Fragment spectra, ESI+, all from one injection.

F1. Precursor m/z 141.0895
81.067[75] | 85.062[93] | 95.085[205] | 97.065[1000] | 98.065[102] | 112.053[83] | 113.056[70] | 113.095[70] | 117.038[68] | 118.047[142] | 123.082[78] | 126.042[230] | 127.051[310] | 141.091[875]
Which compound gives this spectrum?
By mass alone: 97.065 C6H9O+, 95.085 C7H11+. No confident formula. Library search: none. Retention 60 s.

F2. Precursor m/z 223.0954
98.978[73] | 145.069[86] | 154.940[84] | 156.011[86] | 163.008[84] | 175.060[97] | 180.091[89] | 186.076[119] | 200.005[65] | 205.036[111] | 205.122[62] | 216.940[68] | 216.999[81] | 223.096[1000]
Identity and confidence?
Best ion formula, uncertain: C12H15O4+. A better scan would help confirm this. Retention 69 s.

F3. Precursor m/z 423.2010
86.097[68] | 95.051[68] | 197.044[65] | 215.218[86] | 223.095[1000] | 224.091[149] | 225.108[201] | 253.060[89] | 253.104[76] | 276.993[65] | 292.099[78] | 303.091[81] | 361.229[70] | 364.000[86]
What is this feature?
Best ion formula, uncertain: C22H31O8+. Estimated probability 0.61. Retention 79 s.
Assigned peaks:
- 223.095: C12H15O4+
- 197.044: C9H9O5+

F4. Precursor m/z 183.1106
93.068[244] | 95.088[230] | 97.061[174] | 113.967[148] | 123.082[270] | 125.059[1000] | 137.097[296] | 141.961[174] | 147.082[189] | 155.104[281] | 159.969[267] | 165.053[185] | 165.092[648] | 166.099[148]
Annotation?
By mass alone: 125.059 C7H9O2+. No confident formula. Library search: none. Retention 80 s.

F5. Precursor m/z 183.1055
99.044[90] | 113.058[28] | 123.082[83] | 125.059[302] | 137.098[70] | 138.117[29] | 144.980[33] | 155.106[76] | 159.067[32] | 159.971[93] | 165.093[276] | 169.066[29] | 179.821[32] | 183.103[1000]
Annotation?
No confident formula. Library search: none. Retention 80 s.

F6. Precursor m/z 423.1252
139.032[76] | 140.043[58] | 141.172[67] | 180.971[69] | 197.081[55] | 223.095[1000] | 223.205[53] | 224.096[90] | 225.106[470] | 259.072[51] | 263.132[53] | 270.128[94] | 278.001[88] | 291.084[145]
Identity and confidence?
Best ion formula, uncertain: C18H24NaO10+. A better scan would help confirm this. Estimated probability 0.67. Retention 82 s.
Assigned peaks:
- 291.084: C13H16NaO6+
- 223.095: C12H15O4+
- 197.081: C10H13O4+

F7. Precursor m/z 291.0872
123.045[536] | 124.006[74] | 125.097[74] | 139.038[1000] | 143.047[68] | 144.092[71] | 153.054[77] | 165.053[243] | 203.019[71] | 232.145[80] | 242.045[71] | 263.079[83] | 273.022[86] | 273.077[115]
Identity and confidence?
[M+H]+ of C15H14O6; a weak lead is epicatechin, Oc1cc(O)c2c(c1)OC(c1ccc(O)c(O)c1)C(O)C2 or something close to it. A better scan would help confirm this. Estimated probability 0.51. Retention 87 s.
Assigned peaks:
- 153.054: C8H9O3+
- 139.038: C7H7O3+
Structure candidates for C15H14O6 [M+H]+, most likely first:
- 32% epicatechin, Oc1cc(O)c2c(c1)OC(c1ccc(O)c(O)c1)C(O)C2
- 3% 3`,4,4`,5,7-Pentahydroxyflavan, Oc1cc(O)c2c(c1)OC(c1ccc(O)c(O)c1)CC2O
- 65% none of these

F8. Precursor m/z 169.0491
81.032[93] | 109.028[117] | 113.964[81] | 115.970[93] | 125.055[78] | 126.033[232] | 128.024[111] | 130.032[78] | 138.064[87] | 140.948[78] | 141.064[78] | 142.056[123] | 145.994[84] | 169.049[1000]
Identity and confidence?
The ion is C8H9O4+. A better scan would help confirm this. Retention 89 s.

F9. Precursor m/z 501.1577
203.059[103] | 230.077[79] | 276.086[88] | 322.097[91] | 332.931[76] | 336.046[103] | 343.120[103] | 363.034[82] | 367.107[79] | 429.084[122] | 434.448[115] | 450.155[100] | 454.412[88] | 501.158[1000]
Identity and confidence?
Best ion formula, uncertain: C20H30NaO13+. A better scan would help confirm this. Retention 107 s.

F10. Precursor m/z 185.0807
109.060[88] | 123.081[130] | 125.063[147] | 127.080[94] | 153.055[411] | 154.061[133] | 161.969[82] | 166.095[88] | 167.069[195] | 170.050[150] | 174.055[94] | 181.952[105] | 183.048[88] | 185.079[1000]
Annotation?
Ion C9H13O4+, likely [M+H]+ of C9H12O4; structure open. Retention 109 s.

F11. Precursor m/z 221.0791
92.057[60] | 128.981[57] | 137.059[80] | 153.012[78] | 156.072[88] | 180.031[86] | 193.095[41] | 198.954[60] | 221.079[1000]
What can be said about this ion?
Best ion formula, uncertain: C10H14NaO4+. A better scan would help confirm this. Retention 110 s.

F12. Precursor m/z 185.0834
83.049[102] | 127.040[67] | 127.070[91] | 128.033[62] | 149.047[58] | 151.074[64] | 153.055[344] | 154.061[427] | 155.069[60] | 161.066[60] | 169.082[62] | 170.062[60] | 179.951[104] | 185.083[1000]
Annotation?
No confident formula. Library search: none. Retention 114 s.

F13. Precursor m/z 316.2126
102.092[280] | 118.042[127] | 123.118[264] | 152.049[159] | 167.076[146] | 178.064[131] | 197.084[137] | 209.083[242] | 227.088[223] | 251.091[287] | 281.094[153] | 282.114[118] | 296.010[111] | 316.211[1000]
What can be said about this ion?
Best ion formula, uncertain: C16H30NO5+. A better scan would help confirm this. Retention 114 s.

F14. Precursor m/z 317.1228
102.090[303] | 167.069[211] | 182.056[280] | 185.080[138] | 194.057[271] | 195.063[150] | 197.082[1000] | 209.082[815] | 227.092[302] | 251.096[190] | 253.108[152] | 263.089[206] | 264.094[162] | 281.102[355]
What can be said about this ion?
The ion is C14H21O8+. A better scan would help confirm this. Retention 118 s.

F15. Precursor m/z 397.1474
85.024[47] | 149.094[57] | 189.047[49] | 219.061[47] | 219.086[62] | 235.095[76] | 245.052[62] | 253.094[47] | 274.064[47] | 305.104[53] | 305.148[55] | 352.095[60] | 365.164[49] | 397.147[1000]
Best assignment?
Best ion formula, uncertain: C17H26NaO9+. A better scan would help confirm this. Retention 119 s.

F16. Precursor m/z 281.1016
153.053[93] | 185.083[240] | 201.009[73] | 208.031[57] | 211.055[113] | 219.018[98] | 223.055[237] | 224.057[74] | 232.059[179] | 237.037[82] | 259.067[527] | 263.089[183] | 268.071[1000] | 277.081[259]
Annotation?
The ion is C14H17O6+. A better scan would help confirm this. Much of the strong signal is not assigned to this ion. Retention 121 s.

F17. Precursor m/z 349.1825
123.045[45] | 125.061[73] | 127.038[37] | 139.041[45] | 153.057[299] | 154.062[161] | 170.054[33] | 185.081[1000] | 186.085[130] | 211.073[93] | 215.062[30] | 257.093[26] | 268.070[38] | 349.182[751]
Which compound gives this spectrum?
Likely heptaethylene glycol, OCCOCCOCCOCCOCCOCCOCCO or a close isomer (C14H30O8, [M+Na]+). This ion alone may not settle the call. Estimated probability 0.75. Retention 121 s.
Assigned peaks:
- 349.182: C14H30NaO8+ (precursor)
- 185.081: C9H13O4+
- 154.062: C8H10O3+•
- 123.045: C7H7O2+

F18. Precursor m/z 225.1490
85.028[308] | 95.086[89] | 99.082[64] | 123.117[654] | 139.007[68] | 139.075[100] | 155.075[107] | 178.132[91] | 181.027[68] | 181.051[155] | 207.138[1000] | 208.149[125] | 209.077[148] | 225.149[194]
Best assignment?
Ion C13H21O3+, likely [M+H]+ of C13H20O3; structure open. A better scan would help confirm this. Estimated probability 0.91. Retention 126 s.
Assigned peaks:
- 225.149: C13H21O3+ (precursor)
- 207.138: C13H19O2+ (loss of H2O)
- 139.075: C8H11O2+ (loss of C5H10O)
- 123.117: C9H15+
- 95.086: C7H11+
- 85.028: C4H5O2+

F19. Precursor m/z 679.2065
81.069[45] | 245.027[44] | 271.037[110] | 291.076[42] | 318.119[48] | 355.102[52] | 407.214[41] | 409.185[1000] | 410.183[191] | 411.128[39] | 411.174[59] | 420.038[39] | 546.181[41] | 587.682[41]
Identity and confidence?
Ranked ion formulas (unconfirmed): C22H40N4O18P+, score 0.13. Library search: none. Retention 130 s.

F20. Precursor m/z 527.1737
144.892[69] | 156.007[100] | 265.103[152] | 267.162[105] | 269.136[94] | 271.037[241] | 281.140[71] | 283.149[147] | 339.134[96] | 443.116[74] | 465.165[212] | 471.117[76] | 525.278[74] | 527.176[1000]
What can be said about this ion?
Ranked ion formulas (unconfirmed): C27H26F3N4O2S+, score 0.15. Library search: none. Retention 132 s.

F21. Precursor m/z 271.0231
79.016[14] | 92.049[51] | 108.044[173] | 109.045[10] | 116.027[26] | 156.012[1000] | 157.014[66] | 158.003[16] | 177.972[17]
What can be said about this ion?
By mass alone: 108.044 C6H6NO+, 92.049 C6H6N+. Ranked ion formulas (unconfirmed): C12H7ClF3N2+, score 0.16. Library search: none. Retention 133 s.

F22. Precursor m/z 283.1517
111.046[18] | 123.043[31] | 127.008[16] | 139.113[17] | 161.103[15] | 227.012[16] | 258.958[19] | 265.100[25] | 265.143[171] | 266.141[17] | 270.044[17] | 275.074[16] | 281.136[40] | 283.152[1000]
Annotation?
Best ion formula, uncertain: C13H24NaO5+. A better scan would help confirm this. Retention 134 s.

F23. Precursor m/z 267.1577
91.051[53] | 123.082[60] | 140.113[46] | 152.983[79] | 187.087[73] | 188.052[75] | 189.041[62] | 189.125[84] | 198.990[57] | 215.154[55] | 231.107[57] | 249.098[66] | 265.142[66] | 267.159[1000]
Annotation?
Best ion formula, uncertain: C15H23O4+. A better scan would help confirm this. Retention 137 s.

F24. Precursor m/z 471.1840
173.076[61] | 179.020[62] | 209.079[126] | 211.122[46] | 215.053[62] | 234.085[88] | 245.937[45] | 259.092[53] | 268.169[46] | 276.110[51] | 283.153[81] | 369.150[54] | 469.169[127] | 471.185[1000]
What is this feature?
Best ion formula, uncertain: C20H32NaO11+. This ion alone may not settle the call. Retention 137 s.

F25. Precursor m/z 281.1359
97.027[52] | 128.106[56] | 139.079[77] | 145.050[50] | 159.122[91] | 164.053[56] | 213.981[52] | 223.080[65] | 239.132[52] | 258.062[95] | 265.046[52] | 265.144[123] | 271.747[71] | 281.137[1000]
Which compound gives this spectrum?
Best ion formula, uncertain: C13H22NaO5+. This ion alone may not settle the call. Retention 138 s.

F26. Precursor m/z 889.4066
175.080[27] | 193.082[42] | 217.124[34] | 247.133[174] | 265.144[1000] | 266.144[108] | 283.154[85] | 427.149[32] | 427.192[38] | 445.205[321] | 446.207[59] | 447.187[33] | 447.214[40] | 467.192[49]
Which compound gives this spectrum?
Best ion formula, uncertain: C42H65O20+. Estimated probability 0.68. Retention 140 s.
Assigned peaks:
- 467.192: C23H31O10+
- 447.214: C28H31O5+
- 445.205: C21H33O10+
- 283.154: C15H23O5+
- 265.144: C15H21O4+
- 247.133: C15H19O3+

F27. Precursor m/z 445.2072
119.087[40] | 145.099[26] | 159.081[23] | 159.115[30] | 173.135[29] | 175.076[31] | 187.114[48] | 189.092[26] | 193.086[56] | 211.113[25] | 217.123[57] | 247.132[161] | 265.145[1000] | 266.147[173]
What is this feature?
The ion is C21H33O10+. A better scan would help confirm this. Retention 141 s.

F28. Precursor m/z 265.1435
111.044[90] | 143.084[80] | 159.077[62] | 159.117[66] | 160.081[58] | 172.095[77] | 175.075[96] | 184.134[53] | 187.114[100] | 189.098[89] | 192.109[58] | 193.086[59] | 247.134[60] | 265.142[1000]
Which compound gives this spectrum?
The ion is C15H21O4+. Retention 142 s.

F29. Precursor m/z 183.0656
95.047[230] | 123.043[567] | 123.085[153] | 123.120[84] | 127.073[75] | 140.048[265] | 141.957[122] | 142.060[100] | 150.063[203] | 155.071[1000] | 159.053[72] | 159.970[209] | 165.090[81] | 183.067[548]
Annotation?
Neutral losses: CO to 155.071. By mass alone: 155.071 C8H11O3+. No confident formula. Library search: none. Retention 143 s.
